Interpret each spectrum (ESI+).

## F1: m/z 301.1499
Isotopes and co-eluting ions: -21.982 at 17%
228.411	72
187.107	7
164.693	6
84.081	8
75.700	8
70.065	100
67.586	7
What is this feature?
Ion C12H21N4O5+, likely [M+H]+ of C12H20N4O5; structure open. (p = 0.99). Retention 9.8 min. Energy setting: 50.
Peak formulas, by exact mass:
70.065: C4H8N+
84.081: C5H10N+
187.107: C8H15N2O3+
Ranked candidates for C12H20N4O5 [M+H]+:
0.12 CC(NC(=O)C1CCCN1C(=O)CNC(=O)CN)C(=O)O
0.88 none of these

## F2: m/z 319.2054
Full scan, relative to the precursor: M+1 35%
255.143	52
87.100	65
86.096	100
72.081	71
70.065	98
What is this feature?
Ion C14H28N3O5+, likely [M+H]+ of C14H27N3O5; structure open. What was isolated is the M+1 isotope of that ion. (p = 0.87). Retention 6.8 min. Energy setting: 50.

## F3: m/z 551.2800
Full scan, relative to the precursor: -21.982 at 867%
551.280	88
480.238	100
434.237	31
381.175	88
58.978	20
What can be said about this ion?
Ion C23H40N6NaO8+, likely [M+Na]+ of C23H40N6O8; structure open. Retention 6.7 min. Energy setting: 50.

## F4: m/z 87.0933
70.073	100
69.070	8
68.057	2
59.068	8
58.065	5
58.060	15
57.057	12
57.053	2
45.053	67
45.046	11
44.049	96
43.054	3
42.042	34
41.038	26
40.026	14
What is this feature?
Possibly a dimer of the ion at 44.049. Low-mass fragments fit 44.049 C2H6N+, 41.038 C3H5+. No formula scored well. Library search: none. The spectrum may be mixed. Retention 5.5 min. Energy setting: 50.

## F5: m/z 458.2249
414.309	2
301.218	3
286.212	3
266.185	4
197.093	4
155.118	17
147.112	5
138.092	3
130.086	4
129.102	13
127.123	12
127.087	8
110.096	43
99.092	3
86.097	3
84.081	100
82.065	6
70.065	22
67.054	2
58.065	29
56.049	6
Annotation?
Low-mass fragments fit 155.118 C8H15N2O+, 147.112 C6H15N2O2+, 129.102 C6H13N2O+, 127.123 C7H15N2+, 110.096 C7H12N+, 84.081 C5H10N+, 82.065 C5H8N+, 70.065 C4H8N+, 58.065 C3H8N+, 56.049 C3H6N+. No formula scored well. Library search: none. The spectrum may be mixed. Retention 11.1 min. Energy setting: 50.

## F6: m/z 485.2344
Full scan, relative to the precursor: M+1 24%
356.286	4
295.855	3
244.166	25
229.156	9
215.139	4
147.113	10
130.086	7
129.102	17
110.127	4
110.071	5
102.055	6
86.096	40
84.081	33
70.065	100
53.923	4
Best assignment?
Ion C20H33N6O8+, likely [M+H]+ of C20H32N6O8; structure open. Likely class: Polypeptides. This scan alone may not settle the call. (p = 0.92). Retention 11.4 min. Energy setting: 50.
Peak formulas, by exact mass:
70.065: C4H8N+
84.081: C5H10N+
86.096: C5H12N+
102.055: C4H8NO2+
110.071: C5H8N3+
129.102: C6H13N2O+
130.086: C6H12NO2+
147.113: C6H15N2O2+
244.166: C11H22N3O3+

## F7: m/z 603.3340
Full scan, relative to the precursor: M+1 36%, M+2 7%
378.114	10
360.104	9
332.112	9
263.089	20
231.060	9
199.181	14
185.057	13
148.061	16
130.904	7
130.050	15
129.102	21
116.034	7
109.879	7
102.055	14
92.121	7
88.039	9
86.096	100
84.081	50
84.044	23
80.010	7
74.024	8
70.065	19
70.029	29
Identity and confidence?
Ion C26H47N6O10+, likely [M+H]+ of C26H46N6O10; structure open. (p = 0.79). Retention 11.1 min. Energy setting: 50.
Peak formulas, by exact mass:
70.029: C3H4NO+
70.065: C4H8N+
74.024: C2H4NO2+
84.044: C4H6NO+
84.081: C5H10N+
86.096: C5H12N+
88.039: C3H6NO2+
102.055: C4H8NO2+
116.034: C4H6NO3+
129.102: C6H13N2O+
130.050: C5H8NO3+
185.057: C8H5N6+
199.181: C11H23N2O+
231.060: C8H11N2O6+
263.089: C10H11N6O3+
360.104: C13H18N3O9+
378.114: C13H20N3O10+

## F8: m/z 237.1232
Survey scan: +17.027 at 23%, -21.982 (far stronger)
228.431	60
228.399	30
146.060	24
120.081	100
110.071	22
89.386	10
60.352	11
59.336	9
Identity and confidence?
Ion C12H17N2O3+, likely [M+H]+ of C12H16N2O3; structure open. Much of the strong signal is not assigned to this ion. Retention 6.5 min. Energy setting: 50.

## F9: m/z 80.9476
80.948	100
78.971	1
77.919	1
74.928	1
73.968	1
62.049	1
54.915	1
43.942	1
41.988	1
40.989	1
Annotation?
Reads as inorganic or metal-containing ion. (p = 0.65). Retention 8.2 min. Energy setting: 50.

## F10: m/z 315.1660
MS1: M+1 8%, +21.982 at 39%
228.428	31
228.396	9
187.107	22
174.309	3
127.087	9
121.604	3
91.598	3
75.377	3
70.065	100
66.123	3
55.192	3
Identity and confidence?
Ion C13H23N4O5+, likely [M+H]+ of C13H22N4O5; structure open. Likely class: Polypeptides. (p = 1.00). Retention 8.9 min. Energy setting: 50.
Peak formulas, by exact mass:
70.065: C4H8N+
127.087: C6H11N2O+
187.107: C8H15N2O3+
Ranked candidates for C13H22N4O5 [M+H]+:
0.21 CC(N)C(=O)NCC(=O)N1CCCC1C(=O)NC(C)C(=O)O (in silico)
0.79 none of these

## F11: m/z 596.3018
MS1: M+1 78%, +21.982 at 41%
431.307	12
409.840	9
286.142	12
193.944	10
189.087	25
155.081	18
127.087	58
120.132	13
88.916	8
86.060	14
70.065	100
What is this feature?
Low-mass fragments fit 155.081 C7H11N2O2+, 127.087 C6H11N2O+, 86.060 C4H8NO+, 70.065 C4H8N+. No formula scored well. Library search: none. Retention 9.0 min. Energy setting: 50.

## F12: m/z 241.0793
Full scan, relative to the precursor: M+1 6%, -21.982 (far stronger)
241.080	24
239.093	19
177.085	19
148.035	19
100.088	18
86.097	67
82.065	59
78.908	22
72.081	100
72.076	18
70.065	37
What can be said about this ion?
Ion formula probably C8H14N2NaO5+. This scan alone may not settle the call. (p = 0.89). Retention 11.4 min. Energy setting: 50.
Peak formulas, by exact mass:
70.065: C4H8N+
72.081: C4H10N+
82.065: C5H8N+
86.097: C5H12N+
241.080: precursor
Ranked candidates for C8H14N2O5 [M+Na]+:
0.20 Alanine glutamate, CC(N)C(=O)NC(CCC(=O)O)C(=O)O
0.80 none of these

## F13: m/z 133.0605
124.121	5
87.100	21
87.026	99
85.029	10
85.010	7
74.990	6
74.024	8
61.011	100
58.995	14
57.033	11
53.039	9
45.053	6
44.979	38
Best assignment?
Ion C4H9N2O3+, likely [M+H]+ of C4H8N2O3; structure open. Much of the strong signal is not assigned to this ion. The spectrum may be mixed. Retention 10.2 min. Energy setting: 50.

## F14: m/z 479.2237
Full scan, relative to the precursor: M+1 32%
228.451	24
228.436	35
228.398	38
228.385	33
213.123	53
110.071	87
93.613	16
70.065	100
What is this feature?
Composition C21H31N6O7+; not identified further. (p = 0.99). Retention 11.9 min. Energy setting: 50.
Peak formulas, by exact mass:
70.065: C4H8N+
110.071: C5H8N3+
213.123: C10H17N2O3+

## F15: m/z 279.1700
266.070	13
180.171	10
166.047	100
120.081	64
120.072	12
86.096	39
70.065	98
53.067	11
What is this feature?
Ion C15H23N2O3+, likely [M+H]+ of C15H22N2O3; structure open. Likely class: Carboxylic acids and derivatives. (p = 0.95) The spectrum may be mixed. Retention 8.2 min. Energy setting: 50.
Peak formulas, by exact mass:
70.065: C4H8N+
86.096: C5H12N+
120.081: C8H10N+
Ranked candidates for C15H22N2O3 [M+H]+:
0.06 H-Leu-Phe-OH, CC(C)CC(N)C(=O)NC(Cc1ccccc1)C(=O)O
0.04 H-Ile-Phe, CCC(C)C(N)C(=O)NC(Cc1ccccc1)C(=O)O
0.90 none of these

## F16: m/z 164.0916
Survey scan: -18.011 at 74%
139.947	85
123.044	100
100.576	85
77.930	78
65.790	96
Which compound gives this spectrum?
Ion formula probably C6H14NO4+. Much of the strong signal is not assigned to this ion. Retention 7.7 min. Energy setting: 50.

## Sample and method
Organism or sample type: Escherichia coli
MS platform: Thermo Orbitrap Exploris 240
Material: culture supernatant
Time: 4 h
Dose: 4x MIC
Strain: clinical isolate
Project: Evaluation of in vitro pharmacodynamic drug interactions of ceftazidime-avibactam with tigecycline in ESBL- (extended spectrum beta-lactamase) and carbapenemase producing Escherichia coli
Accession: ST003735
